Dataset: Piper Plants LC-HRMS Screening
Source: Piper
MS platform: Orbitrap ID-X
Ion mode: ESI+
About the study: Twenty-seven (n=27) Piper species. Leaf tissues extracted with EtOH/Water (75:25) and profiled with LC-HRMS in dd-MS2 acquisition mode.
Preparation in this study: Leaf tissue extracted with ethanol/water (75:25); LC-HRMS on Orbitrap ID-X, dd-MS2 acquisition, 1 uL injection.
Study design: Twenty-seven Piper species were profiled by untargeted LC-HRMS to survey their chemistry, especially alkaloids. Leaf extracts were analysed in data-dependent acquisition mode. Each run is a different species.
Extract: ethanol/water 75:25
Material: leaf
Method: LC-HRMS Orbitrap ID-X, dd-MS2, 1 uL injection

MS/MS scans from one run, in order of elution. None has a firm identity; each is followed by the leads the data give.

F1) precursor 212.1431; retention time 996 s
55.054 3 C4H7+
67.054 3 C5H7+
69.070 2 C5H9+
72.954 3
79.054 5 C6H7+
81.070 5 C6H9+
88.978 2
92.049 6 C6H6N+
93.070 3 C7H9+
94.065 22 C6H8N+
95.048 2
95.084 2 C7H11+
110.059 11
119.060 25
119.085 3 C9H11+ loss of C6H7N
120.080 5 C8H10N+ loss of C7H8
124.075 9
182.097 3 C13H12N+ loss of C2H6
195.092 3
196.112 5 C14H14N+ loss of CH4
197.119 4 C14H15N+•
212.143 100 C15H18N+ (precursor)
Interpretation: Tentative composition C15H18N+. Confidence 0.70.

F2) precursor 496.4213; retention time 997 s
87.044 6 C4H7O2+
89.059 100
90.063 13
133.086 44
134.089 12
177.112 5
315.831 3
447.407 4
448.731 3
473.076 3
Interpretation: [M+NH4]+ of C26H54O7; a weak lead is 3,6,9,12,15,18-Hexaoxadotriacontan-1-ol, CCCCCCCCCCCCCCOCCOCCOCCOCCOCCOCCO or something close to it. Class: Organooxygen compounds. Confidence 0.51.
Possible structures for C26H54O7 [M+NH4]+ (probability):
- 3,6,9,12,15,18-Hexaoxadotriacontan-1-ol, CCCCCCCCCCCCCCOCCOCCOCCOCCOCCOCCO: 0.28
- other: 0.72

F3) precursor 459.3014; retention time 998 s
178.024 3
197.847 3
235.052 62 C12H12O3P+
291.115 100 C16H20O3P+
347.177 60 C20H28O3P+
Interpretation: Tentative composition C28H44O3P+. Confidence 0.67.
Possible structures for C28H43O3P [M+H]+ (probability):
- bis(2,4-ditert-butylphenyl) hydrogen phosphite, CC(C)(C)c1ccc(OP(O)Oc2ccc(C(C)(C)C)cc2C(C)(C)C)c(C(C)(C)C)c1: 0.15
- bis(2-tert-butylphenyl) octyl phosphite, CCCCCCCCOP(Oc1ccccc1C(C)(C)C)Oc1ccccc1C(C)(C)C: 0.03
- other: 0.82

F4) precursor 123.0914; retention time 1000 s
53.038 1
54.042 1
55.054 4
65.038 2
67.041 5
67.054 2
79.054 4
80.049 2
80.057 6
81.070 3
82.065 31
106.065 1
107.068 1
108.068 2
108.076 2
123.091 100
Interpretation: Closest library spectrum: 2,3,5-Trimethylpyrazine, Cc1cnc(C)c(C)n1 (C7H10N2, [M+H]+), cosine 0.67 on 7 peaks; too weak to name it. Candidate ion formulas, none certain: C7H11N2+ (score 0.88, explains 75%). The first would be C7H10N2 as [M+H]+. If C7H11N2+: assigned ions: 82.065 C5H8N+, 81.070 C6H9+, 80.049 C5H6N+, 79.054 C6H7+, 67.054 C5H7+, 65.038 C5H5+, 55.054 C4H7+, 53.038 C4H5+.

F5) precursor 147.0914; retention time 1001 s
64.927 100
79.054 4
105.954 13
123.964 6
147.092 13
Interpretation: Tentative composition C9H11N2+. The call may need more than this one scan. Much of the strong signal is not assigned to this ion.

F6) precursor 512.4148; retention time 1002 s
87.044 3
89.059 100 C4H9O2+
106.065 7
108.081 4
133.086 49 C6H13O3+
154.123 5 C9H16NO+
171.150 3
177.112 7 C8H17O4+
Interpretation: [M+NH4]+ of C26H54O8; a weak lead is Dodecylheptaglycol, CCCCCCCCCCCCOCCOCCOCCOCCOCCOCCOCCO or something close to it. Confidence 0.52.
Possible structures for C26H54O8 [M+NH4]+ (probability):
- Dodecylheptaglycol, CCCCCCCCCCCCOCCOCCOCCOCCOCCOCCOCCO: 0.34
- other: 0.66

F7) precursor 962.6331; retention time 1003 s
107.049 6 C7H7O+
149.059 6 C9H9O2+
163.111 10 C11H15O+
205.121 9 C13H17O2+
219.174 52 C15H23O+
259.169 8 C17H23O2+
260.172 4
295.117 8 C15H19O6+
312.782 2
337.271 6
341.306 5 C21H41O3+
415.178 4
443.170 100 C24H27O8+
499.233 20 C28H35O8+
555.295 18 C32H43O8+
563.227 19 C32H35O9+
591.222 23
611.364 3
675.347 4
Interpretation: Tentatively CC(C)(C)c1cc(CCC(=O)OCC(COC=O)(COC(=O)CCc2cc(C(C)(C)C)c(O)c(C(C)(C)C)c2)COC(=O)CCc2cc(C(C)(C)C)c(O)c(C(C)(C)C)c2)cc(C(C)(C)C)c1O (C57H84O11, [M+NH4]+). Confidence 0.59.
Possible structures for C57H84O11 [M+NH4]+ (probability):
- CC(C)(C)c1cc(CCC(=O)OCC(COC=O)(COC(=O)CCc2cc(C(C)(C)C)c(O)c(C(C)(C)C)c2)COC(=O)CCc2cc(C(C)(C)C)c(O)c(C(C)(C)C)c2)cc(C(C)(C)C)c1O: 0.59
- other: 0.41

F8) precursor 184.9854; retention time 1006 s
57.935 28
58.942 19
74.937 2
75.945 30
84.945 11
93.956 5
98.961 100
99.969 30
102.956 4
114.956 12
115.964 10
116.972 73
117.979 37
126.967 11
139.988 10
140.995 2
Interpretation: Likely inorganic or metal-containing ion. Confidence 0.80.
